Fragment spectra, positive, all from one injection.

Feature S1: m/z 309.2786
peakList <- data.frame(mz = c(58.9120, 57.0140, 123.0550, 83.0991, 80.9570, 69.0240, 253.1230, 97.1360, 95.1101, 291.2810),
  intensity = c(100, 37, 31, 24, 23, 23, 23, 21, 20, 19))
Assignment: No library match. No confident formula. Retention time: 16.5 min.

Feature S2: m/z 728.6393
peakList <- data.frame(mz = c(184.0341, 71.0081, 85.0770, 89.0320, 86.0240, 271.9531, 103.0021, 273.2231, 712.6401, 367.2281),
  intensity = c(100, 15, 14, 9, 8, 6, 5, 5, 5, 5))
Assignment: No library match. No confident formula. Retention time: 16.5 min.

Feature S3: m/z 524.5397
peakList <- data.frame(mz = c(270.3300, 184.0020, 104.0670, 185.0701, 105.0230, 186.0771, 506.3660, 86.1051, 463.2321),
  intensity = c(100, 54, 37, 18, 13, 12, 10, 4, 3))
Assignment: Ion formula probably C34H70NO2+. A better scan would help confirm this. Some main peaks are unassigned, so the spectrum may be mixed. Retention time: 16.5 min.

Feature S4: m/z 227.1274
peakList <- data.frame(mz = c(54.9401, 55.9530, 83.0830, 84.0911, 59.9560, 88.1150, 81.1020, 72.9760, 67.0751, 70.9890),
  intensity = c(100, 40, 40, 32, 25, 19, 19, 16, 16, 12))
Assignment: Ion formula probably C12H19O4+. A better scan would help confirm this. Some main peaks are unassigned, so the spectrum may be mixed. Retention time: 16.5 min.

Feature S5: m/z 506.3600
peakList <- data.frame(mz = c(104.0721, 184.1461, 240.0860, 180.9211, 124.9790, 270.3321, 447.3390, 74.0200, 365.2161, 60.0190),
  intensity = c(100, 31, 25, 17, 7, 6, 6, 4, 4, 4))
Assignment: Ion formula probably C26H53NO6P+. A better scan would help confirm this. Retention time: 16.5 min.

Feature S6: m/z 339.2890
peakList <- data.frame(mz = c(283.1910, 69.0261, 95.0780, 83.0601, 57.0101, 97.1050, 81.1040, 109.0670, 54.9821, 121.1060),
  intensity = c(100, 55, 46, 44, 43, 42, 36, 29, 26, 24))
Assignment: Composition C21H39O3+; not identified further. A better scan would help confirm this. Some main peaks are unassigned, so the spectrum may be mixed. Retention time: 16.5 min.

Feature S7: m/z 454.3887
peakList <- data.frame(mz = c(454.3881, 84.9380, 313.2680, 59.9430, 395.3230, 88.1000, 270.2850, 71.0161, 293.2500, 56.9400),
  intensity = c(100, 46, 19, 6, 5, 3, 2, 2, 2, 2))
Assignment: Composition C27H52NO4+; not identified further. A better scan would help confirm this. Retention time: 16.5 min.

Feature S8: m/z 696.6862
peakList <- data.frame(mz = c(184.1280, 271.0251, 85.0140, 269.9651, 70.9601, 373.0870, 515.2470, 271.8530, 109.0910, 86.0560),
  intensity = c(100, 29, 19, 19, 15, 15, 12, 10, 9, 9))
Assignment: Ion formula probably C44H90NO4+. Some main peaks are unassigned, so the spectrum may be mixed. Retention time: 16.5 min.

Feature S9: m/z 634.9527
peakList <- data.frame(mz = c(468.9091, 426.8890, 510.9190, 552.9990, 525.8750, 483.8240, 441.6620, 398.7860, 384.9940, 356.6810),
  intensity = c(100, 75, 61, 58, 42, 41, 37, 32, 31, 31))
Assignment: Likely inorganic or metal-containing ion. Retention time: 16.5 min.

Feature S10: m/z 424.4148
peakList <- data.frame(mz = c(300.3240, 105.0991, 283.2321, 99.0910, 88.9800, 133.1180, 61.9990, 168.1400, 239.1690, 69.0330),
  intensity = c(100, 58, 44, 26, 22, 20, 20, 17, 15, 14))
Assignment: Ion formula probably C27H54NO2+. Retention time: 16.5 min.

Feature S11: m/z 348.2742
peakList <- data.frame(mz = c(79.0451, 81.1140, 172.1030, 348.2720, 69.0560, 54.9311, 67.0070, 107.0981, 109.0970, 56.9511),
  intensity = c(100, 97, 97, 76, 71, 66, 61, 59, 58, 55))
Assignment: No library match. No confident formula. Retention time: 16.5 min.

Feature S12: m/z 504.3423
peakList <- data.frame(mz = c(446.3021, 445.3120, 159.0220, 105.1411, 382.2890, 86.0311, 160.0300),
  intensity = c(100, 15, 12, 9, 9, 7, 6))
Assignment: Composition C24H52NNaO6P+; not identified further. Another ion of the same compound would help confirm this. Retention time: 16.5 min.

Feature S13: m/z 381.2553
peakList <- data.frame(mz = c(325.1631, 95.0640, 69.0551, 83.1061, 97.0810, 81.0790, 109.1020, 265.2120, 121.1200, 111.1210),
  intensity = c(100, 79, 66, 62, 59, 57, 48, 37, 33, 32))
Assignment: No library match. No confident formula. Retention time: 16.5 min.

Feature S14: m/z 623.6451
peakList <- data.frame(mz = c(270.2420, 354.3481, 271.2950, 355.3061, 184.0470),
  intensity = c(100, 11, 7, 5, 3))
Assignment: Ion formula probably C40H83N2O2+. Retention time: 16.6 min.
Peak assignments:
270.2420 C16H32NO2+

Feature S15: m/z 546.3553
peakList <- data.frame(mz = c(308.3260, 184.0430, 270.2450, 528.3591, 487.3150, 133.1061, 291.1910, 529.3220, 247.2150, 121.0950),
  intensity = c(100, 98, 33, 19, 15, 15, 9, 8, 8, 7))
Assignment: Ion formula probably C28H53NO7P+. A better scan would help confirm this. Retention time: 16.6 min.

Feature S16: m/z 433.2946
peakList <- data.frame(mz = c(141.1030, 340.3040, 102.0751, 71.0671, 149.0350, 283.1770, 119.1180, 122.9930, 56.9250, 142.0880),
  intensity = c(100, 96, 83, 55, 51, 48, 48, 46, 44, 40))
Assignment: Composition C26H41O5+; not identified further. A better scan would help confirm this. Some main peaks are unassigned, so the spectrum may be mixed. Retention time: 16.6 min.

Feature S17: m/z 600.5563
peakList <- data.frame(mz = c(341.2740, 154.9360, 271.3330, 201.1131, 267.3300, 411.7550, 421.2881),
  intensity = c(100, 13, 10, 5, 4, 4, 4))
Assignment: Ion formula probably C36H74NO5+. A better scan would help confirm this. Some main peaks are unassigned, so the spectrum may be mixed. Retention time: 16.6 min.

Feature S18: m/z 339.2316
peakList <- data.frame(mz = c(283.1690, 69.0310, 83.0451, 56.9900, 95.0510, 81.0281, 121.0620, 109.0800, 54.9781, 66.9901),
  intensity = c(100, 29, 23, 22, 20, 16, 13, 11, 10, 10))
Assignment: Ion formula probably C23H31O2+. Retention time: 16.6 min.

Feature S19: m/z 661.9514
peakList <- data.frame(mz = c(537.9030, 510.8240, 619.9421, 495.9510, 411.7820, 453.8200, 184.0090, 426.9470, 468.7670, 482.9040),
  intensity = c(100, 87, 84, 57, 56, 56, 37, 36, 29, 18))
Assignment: Likely inorganic or metal-containing ion. Retention time: 16.6 min.

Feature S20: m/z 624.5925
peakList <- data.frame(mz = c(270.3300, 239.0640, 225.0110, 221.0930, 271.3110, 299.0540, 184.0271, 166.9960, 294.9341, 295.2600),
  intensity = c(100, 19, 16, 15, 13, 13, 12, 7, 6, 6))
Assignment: Ion formula probably C39H78NO4+. Some main peaks are unassigned, so the spectrum may be mixed. Retention time: 16.6 min.

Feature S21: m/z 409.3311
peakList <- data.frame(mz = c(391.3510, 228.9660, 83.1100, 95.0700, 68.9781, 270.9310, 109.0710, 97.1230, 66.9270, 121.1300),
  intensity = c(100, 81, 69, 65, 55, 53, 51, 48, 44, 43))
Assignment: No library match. No confident formula. Retention time: 16.6 min.

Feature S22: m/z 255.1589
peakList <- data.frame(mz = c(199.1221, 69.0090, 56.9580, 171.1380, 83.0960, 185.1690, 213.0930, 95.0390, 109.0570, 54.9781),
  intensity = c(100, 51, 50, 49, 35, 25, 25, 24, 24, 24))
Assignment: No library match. No confident formula. Retention time: 16.6 min.

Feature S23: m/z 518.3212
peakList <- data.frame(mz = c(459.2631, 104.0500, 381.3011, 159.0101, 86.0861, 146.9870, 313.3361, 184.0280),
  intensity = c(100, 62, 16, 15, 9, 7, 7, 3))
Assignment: Composition C24H50NNaO7P+; not identified further. A better scan would help confirm this. Some main peaks are unassigned, so the spectrum may be mixed. Retention time: 16.6 min.

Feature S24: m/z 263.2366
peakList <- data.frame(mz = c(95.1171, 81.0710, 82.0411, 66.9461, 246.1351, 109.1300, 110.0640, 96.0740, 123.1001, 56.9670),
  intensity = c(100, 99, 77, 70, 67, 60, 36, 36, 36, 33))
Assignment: Composition C18H31O+; not identified further. A better scan would help confirm this. Some main peaks are unassigned, so the spectrum may be mixed. Retention time: 16.6 min.

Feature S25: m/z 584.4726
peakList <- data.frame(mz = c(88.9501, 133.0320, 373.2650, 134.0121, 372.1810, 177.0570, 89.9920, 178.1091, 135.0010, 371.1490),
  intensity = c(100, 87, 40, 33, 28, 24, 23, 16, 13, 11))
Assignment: Composition C30H66NO9+; not identified further. A better scan would help confirm this. Some main peaks are unassigned, so the spectrum may be mixed. Retention time: 16.6 min.

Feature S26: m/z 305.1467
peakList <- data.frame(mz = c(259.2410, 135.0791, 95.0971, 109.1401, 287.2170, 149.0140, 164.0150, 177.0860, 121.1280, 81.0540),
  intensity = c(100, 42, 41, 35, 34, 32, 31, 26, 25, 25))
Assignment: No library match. No confident formula. Retention time: 16.6 min.

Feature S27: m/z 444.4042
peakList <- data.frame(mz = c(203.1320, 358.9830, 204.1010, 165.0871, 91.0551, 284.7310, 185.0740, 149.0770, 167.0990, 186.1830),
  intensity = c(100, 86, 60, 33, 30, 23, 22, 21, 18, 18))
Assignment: Ion formula probably C26H54NO4+. Some main peaks are unassigned, so the spectrum may be mixed. Retention time: 16.6 min.

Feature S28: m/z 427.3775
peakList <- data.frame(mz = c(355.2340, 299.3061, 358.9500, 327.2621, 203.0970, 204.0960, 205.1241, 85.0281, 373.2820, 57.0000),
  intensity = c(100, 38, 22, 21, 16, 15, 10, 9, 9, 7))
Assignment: Ion formula probably C26H51O4+. A better scan would help confirm this. Some main peaks are unassigned, so the spectrum may be mixed. Retention time: 16.6 min.

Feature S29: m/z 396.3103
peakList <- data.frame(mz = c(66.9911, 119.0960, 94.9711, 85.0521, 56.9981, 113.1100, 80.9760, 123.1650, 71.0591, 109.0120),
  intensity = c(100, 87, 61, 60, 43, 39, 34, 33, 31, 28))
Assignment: Ion formula probably C23H42NO4+. A better scan would help confirm this. Some main peaks are unassigned, so the spectrum may be mixed. Retention time: 16.6 min.

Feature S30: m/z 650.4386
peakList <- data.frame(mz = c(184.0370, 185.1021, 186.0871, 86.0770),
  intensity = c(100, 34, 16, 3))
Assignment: Probably PC 25:1;O, C33H64NO9P, as [M+H]+. A better scan would help confirm this. Retention time: 16.6 min.
Peak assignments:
184.0370 C4H11NO5P+

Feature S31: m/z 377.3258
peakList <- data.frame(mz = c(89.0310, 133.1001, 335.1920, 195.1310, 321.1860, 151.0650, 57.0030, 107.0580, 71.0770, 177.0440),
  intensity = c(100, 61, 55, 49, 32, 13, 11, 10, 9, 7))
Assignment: Ion formula probably C21H45O5+. A better scan would help confirm this. Retention time: 16.6 min.

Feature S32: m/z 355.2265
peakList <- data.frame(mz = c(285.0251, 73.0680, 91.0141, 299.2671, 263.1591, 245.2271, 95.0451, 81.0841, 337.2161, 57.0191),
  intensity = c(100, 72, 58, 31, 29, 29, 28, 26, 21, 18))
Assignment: Ion formula probably C23H31O3+. Some main peaks are unassigned, so the spectrum may be mixed. Retention time: 16.6 min.

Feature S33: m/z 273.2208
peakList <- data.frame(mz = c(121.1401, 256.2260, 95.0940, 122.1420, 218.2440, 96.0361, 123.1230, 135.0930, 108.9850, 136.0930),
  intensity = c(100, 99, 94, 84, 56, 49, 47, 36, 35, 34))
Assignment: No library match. No confident formula. Retention time: 16.6 min.

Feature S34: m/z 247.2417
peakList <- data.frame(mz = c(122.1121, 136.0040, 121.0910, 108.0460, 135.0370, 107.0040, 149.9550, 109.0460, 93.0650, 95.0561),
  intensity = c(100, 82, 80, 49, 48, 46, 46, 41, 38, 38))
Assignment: Composition C18H31+; not identified further. A better scan would help confirm this. Some main peaks are unassigned, so the spectrum may be mixed. Retention time: 16.6 min.

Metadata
Sample origin: Homo sapiens
Instrument: Orbitrap Eclipse
Material: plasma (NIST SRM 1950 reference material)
Method: MS/MS in quadrupole linear ion trap
Dataset: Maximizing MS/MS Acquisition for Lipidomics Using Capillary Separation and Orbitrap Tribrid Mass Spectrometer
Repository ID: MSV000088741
